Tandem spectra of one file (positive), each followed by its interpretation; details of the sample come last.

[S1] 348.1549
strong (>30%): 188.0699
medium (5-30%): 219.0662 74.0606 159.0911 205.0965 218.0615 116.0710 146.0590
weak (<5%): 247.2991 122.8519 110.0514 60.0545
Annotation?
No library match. Ranked ion formulas (unconfirmed): C17H22N3O5+ 0.55. If right, neutral C17H21N3O5, [M+H]+. Assuming C17H22N3O5+: fragments: 219.0662 C12H11O4+, 218.0615 C15H8NO+, 205.0965 C11H13N2O2+, 188.0699 C11H10NO2+, 159.0911 C10H11N2+, 146.0590 C9H8NO+, 116.0710 C5H10NO2+, 74.0606 C3H8NO+. RT = 19.6 min

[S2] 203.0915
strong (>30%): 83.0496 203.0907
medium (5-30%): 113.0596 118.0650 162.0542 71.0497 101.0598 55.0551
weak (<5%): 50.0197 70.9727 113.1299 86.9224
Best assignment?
Likely formula C9H14O5 ([M+H]+, ion C9H15O5+). (p = 0.72). RT = 19.6 min.
Assigned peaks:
- m/z 55.0551 C4H7+
- m/z 71.0497 C4H7O+
- m/z 83.0496 C5H7O+
- m/z 101.0598 C5H9O2+
- m/z 113.0596 C6H9O2+ (loss of C3H6O3)
- m/z 203.0907 precursor
Chance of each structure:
- CC(=O)OCC12COC(C)(OC1)OC2 as [M+H]+ (14%)
- [3-(acetyloxymethyl)oxetan-3-yl]methyl acetate, CC(=O)OCC1(COC(C)=O)COC1 as [M+H]+ (14%)
- CC(=O)OCC(CO)(CO)COC(C)=O as [M+H-H2O]+ (10%)
- other (62%)

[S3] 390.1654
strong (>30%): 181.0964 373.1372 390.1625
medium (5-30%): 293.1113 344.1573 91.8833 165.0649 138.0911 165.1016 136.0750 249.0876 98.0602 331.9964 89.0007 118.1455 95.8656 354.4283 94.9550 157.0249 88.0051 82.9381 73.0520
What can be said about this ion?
Likely formula C19H23N3O6 ([M+H]+, ion C19H24N3O6+). Likely class: Carboxylic acids and derivatives. A better scan would help confirm this. (p = 0.78). RT = 19.7 min.
Assigned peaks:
- m/z 98.0602 C5H8NO+
- m/z 136.0750 C8H10NO+
- m/z 138.0911 C8H12NO+
- m/z 157.0249 C5H5N2O4+
- m/z 165.0649 C8H9N2O2+
- m/z 165.1016 C9H13N2O+
- m/z 181.0964 C9H13N2O2+
- m/z 249.0876 C12H13N2O4+
- m/z 293.1113 C14H17N2O5+ (loss of C5H7NO)
- m/z 344.1573 C18H22N3O4+ (loss of CH2O2)
- m/z 373.1372 C19H21N2O6+ (loss of NH3)
- m/z 390.1625 precursor

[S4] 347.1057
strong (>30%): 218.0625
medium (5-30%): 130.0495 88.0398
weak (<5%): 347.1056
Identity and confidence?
Ion formula probably C17H19N2O4S+. (p = 0.51). RT = 19.8 min.
Assigned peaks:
- m/z 88.0398 C3H6NO2+
- m/z 130.0495 C5H8NO3+
- m/z 218.0625 C12H12NOS+
- m/z 347.1056 precursor

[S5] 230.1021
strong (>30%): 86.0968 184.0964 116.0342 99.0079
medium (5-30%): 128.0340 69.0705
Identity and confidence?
[M+H]+ of C10H15NO5; a weak lead is 2-[[(Z)-3-carboxyprop-2-enoyl]amino]-3-methylpentanoic acid, CCC(C)C(NC(=O)C=CC(=O)O)C(=O)O or something close to it. (p = 0.51). RT = 19.8 min.
Assigned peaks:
- m/z 69.0705 C5H9+
- m/z 86.0968 C5H12N+
- m/z 99.0079 C4H3O3+
- m/z 116.0342 C4H6NO3+
- m/z 128.0340 C5H6NO3+
- m/z 184.0964 C9H14NO3+ (loss of CH2O2)
Chance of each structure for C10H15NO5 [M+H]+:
- 2-[[(Z)-3-carboxyprop-2-enoyl]amino]-3-methylpentanoic acid, CCC(C)C(NC(=O)C=CC(=O)O)C(=O)O (40%)
- other (60%)

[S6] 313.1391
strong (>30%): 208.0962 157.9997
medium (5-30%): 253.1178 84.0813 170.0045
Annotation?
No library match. Ranked ion formulas (unconfirmed): C14H21N2O6+ 0.29. Losses from the precursor: C2H4O2 to 253.1178. Low-mass fragments fit 84.0813 C5H10N+. RT = 20.0 min

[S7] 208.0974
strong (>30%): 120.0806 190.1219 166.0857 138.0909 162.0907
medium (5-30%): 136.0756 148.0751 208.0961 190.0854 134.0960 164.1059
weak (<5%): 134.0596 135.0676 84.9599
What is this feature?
[M+H]+ of C11H13NO3; probably N-acetylphenylalanine, CC(=O)NC(Cc1ccccc1)C(=O)O or a near isomer. (p = 0.71). RT = 20.4 min.
Assigned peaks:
- m/z 120.0806 C8H10N+ (loss of C3H4O3)
- m/z 134.0596 C8H8NO+ (loss of C3H6O2)
- m/z 134.0960 C9H12N+ (loss of C2H2O3)
- m/z 136.0756 C8H10NO+ (loss of C3H4O2)
- m/z 138.0909 C8H12NO+ (loss of C3H2O2)
- m/z 148.0751 C9H10NO+ (loss of C2H4O2)
- m/z 162.0907 C10H12NO+ (loss of CH2O2)
- m/z 164.1059 C10H14NO+ (loss of CO2)
- m/z 166.0857 C9H12NO2+ (loss of C2H2O)
- m/z 190.0854 C11H12NO2+ (loss of H2O)
- m/z 208.0961 precursor
Chance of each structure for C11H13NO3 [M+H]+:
- N-acetylphenylalanine, CC(=O)NC(Cc1ccccc1)C(=O)O (44%)
- other (56%)

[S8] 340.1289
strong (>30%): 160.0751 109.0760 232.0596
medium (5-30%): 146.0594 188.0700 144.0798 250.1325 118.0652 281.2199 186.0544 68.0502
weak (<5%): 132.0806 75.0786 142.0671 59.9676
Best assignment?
Likely formula C18H17N3O4 ([M+H]+, ion C18H18N3O4+). (p = 0.78). RT = 20.4 min.
Assigned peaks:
- m/z 68.0502 C4H6N+
- m/z 109.0760 C6H9N2+
- m/z 118.0652 C8H8N+
- m/z 132.0806 C9H10N+
- m/z 144.0798 C10H10N+
- m/z 146.0594 C9H8NO+
- m/z 160.0751 C10H10NO+
- m/z 186.0544 C11H8NO2+
- m/z 188.0700 C11H10NO2+
- m/z 232.0596 C12H10NO4+
- m/z 250.1325 C16H16N3+ (loss of C2H2O4)

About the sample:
Organism: Streptomyces coelicolor
Instrument: Diones UltiMate 3000
Preparation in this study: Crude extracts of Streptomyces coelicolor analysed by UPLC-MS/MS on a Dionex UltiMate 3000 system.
Dataset: Streptomyces data August 2019
